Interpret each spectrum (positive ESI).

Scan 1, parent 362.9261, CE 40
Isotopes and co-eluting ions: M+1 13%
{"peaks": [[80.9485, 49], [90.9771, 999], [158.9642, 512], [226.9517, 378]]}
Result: Reads as inorganic or metal-containing ion. Confidence 0.80. Retention time: 9.8 min.

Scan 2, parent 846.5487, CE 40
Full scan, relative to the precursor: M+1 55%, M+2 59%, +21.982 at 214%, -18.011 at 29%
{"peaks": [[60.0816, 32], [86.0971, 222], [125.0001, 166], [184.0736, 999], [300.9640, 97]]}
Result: Tentatively the lipid PC 36:4;O4 (C44H80NO12P, [M+H]+). Confidence 0.51. Retention time: 9.8 min.
Assigned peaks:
86.0971 C5H12N+
125.0001 C2H6O4P+
184.0736 C5H15NO4P+

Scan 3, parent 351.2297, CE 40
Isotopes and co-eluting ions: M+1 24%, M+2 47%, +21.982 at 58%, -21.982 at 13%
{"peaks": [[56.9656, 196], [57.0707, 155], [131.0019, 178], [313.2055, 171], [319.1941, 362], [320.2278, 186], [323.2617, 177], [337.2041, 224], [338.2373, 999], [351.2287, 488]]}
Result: Composition C19H36KO3+; not identified further. Another ion of the same compound would help confirm this. Much of the strong signal is not assigned to this ion. Retention time: 9.8 min.

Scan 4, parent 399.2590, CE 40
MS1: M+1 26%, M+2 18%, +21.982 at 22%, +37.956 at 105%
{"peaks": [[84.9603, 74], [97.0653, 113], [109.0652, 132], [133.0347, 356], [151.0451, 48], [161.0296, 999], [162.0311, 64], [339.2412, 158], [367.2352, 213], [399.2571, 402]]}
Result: Small ions: 109.0652 C7H9O+, 97.0653 C6H9O+. No confident formula. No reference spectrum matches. Retention time: 9.8 min.

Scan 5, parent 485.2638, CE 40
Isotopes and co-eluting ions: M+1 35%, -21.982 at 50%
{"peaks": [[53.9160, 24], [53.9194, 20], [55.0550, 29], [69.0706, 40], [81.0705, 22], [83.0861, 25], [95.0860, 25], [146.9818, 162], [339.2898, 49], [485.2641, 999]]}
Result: Ion formula probably C23H43NaO7P+. Confidence 0.61. Retention time: 9.8 min.
Assigned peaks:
55.0550 C4H7+
69.0706 C5H9+
81.0705 C6H9+
83.0861 C6H11+
95.0860 C7H11+
146.9818 C2H5NaO4P+
339.2898 C21H39O3+ (C2H4NaO4P lost)
485.2641 C23H43NaO7P+ (precursor)
Possible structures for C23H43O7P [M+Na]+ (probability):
CCCCCCCCC=CCCCCCCCC(=O)OCC(O)COP1(=O)OCCO1 (in silico) (0.13)
something else (0.87)

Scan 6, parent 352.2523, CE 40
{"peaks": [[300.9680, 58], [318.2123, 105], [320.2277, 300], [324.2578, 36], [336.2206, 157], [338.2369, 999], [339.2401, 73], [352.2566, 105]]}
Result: Neutral losses: CH4O to 320.2277. Formula candidates: C17H38NO4S+ (42% of fragment height). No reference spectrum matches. The spectrum may be mixed. Retention time: 9.8 min.

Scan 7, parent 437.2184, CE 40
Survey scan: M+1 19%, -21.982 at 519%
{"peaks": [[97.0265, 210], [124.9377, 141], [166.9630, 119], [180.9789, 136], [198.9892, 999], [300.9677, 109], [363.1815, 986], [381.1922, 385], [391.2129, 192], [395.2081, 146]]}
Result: Neutral losses: C2H2O to 395.2081, CH2O2 to 391.2129. No confident formula. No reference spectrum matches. Retention time: 9.8 min.

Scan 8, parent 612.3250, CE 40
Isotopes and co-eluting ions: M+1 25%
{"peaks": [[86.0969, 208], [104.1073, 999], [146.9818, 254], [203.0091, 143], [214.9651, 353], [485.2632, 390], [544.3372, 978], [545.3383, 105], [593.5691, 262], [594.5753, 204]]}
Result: Small ions: 104.1073 C5H14NO+, 86.0969 C5H12N+. Possible markers: 104.1073 (choline), 86.0969 (leucine or isoleucine immonium). No confident formula. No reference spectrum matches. Retention time: 9.8 min.

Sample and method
Organism or sample type: Triticum aestivum
Instrument: Thermo Q Exactive HF-X Orbitrap
This injection: material: grain; extract: 80% methanol; method: positive polarity, C18; strain: Zhoumai 22; chromatography: Reversed phase; Thermo Hypersil GOLD C18 (100 x 2.1mm, 1.9um); sample source: wheat grains
Dataset: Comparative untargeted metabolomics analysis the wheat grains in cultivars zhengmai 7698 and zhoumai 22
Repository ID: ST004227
